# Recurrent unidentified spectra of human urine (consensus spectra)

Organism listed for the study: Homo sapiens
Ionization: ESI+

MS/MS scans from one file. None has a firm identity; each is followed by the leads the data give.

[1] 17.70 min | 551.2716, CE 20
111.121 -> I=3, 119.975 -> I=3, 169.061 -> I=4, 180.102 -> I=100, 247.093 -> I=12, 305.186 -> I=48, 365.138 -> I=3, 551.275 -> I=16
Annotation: Formula candidates: C26H39N4O9+ (score 0.13, explains 60%).

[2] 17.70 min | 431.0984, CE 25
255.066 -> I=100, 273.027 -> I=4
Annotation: Ion formula probably C21H19O10+.
Chance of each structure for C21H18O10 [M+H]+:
  daidzein-7-o-glucuronide, O=C(O)C1OC(Oc2ccc3c(=O)c(-c4ccc(O)cc4)coc3c2)C(O)C(O)C1O: 0.10
  O=C(O)C1OC(Oc2cc(O)c3c(=O)cc(-c4ccccc4)oc3c2)C(O)C(O)C1O: 0.06
  Daidzein 4'-O-glucuronide, O=C(O)C1OC(Oc2ccc(-c3coc4cc(O)ccc4c3=O)cc2)C(O)C(O)C1O: 0.05
  other: 0.79
Peak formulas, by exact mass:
  m/z 255.066 C15H11O4+

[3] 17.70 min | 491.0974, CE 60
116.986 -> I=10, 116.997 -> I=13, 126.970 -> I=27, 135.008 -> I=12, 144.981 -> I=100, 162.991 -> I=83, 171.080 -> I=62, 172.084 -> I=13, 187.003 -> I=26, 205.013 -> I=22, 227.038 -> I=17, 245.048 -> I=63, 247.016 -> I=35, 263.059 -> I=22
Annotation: Probably not a sample metabolite as such: calcium adduct ion, CaC17H26N3O9Cl+.

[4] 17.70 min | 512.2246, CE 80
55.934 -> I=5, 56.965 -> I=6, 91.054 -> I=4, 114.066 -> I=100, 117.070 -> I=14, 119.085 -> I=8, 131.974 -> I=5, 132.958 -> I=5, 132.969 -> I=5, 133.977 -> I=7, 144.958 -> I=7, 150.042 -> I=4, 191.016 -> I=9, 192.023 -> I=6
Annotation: Low-mass fragments fit 119.085 C9H11+, 117.070 C9H9+, 114.066 C4H8N3O+.

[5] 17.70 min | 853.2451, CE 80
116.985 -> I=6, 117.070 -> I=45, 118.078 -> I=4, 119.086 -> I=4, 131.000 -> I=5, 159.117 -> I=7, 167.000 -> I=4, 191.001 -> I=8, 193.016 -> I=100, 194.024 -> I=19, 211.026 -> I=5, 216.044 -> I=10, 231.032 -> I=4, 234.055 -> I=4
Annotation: Low-mass fragments fit 159.117 C12H15+, 117.070 C9H9+.

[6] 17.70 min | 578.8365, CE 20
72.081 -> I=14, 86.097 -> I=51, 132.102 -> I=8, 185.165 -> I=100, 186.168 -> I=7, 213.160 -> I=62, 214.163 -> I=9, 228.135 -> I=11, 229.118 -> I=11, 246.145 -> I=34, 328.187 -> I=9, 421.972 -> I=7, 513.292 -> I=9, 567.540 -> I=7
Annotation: Low-mass fragments fit 132.102 C6H14NO2+, 86.097 C5H12N+, 72.081 C4H10N+.

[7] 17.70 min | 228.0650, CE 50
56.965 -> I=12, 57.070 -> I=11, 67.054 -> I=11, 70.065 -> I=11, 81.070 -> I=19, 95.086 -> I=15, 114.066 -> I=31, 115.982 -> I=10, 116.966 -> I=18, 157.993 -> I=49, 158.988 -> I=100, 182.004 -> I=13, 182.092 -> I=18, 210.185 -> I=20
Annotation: Low-mass fragments fit 114.066 C4H8N3O+, 81.070 C6H9+, 70.065 C4H8N+, 67.054 C5H7+, 57.070 C4H9+.

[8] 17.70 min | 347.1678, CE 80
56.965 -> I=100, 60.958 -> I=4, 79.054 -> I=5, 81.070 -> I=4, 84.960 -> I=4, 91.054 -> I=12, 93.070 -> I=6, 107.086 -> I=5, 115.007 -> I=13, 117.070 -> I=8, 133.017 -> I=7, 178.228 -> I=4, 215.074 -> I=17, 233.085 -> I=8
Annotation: Low-mass fragments fit 117.070 C9H9+, 93.070 C7H9+, 91.054 C7H7+.

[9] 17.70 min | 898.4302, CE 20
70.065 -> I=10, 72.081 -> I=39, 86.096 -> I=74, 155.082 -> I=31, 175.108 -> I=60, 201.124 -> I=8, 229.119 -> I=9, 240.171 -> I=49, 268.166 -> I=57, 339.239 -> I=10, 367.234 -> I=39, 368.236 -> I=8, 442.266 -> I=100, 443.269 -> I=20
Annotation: Low-mass fragments fit 155.082 C7H11N2O2+, 86.096 C5H12N+, 72.081 C4H10N+, 70.065 C4H8N+.

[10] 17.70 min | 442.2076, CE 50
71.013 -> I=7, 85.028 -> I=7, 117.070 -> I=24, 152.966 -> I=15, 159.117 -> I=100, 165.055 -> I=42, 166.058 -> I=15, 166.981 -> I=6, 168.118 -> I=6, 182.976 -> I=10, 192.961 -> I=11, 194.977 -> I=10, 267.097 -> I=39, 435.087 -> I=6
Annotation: Ion formula probably C21H32NO9+.
Peak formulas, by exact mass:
  m/z 194.977 C4H3O9+
  m/z 192.961 C4HO9+
  m/z 165.055 C9H9O3+
  m/z 159.117 C12H15+
  m/z 152.966 C2HO8+
  m/z 117.070 C9H9+
  m/z 85.028 C4H5O2+
  m/z 71.013 C3H3O2+

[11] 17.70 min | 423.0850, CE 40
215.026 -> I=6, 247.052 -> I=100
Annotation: Neutral losses: C6H8O6 to 247.052. Formula candidates: C19H20O9P+ (score 0.21, explains 100%).

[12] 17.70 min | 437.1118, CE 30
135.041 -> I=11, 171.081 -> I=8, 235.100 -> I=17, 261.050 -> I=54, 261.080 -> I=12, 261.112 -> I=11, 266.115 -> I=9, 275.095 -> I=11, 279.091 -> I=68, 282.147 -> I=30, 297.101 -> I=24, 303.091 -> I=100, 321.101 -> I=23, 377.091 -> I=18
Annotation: Neutral losses: C2H4O2 to 377.091, C6H8O6 to 261.080.

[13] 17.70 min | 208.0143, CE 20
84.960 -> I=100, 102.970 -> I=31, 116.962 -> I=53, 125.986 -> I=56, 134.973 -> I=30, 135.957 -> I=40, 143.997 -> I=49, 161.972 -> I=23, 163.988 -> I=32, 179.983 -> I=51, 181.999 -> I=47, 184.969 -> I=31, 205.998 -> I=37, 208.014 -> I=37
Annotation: Neutral losses: C2H4 to 179.983, C2H6O to 161.972.

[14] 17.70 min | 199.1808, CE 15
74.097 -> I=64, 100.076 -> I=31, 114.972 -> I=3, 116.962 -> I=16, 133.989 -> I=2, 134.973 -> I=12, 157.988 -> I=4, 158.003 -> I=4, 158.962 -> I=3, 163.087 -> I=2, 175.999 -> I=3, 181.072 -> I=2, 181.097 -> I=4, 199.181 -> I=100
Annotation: Ion C11H23N2O+, likely [M+H]+ of C11H22N2O; structure open.
Chance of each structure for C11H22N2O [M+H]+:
  3-cyclohexyl-1,1-diethylurea, CCN(CC)C(=O)NC1CCCCC1: 0.42
  3-(cyclopentylmethyl)-1,1-diethylurea, CCN(CC)C(=O)NCC1CCCC1: 0.06
  other: 0.52
Peak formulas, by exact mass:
  m/z 199.181 C11H23N2O+ (precursor)
  m/z 100.076 C5H10NO+ loss of C6H13N
  m/z 74.097 C4H12N+

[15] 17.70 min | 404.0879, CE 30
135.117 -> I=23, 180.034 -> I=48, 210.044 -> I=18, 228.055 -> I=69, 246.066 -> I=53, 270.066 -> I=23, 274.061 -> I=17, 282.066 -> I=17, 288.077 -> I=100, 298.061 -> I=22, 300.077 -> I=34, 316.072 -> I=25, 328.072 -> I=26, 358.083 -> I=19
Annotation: Neutral losses: CH2O2 to 358.083, C6H8O6 to 228.055. Low-mass fragments fit 135.117 C10H15+.
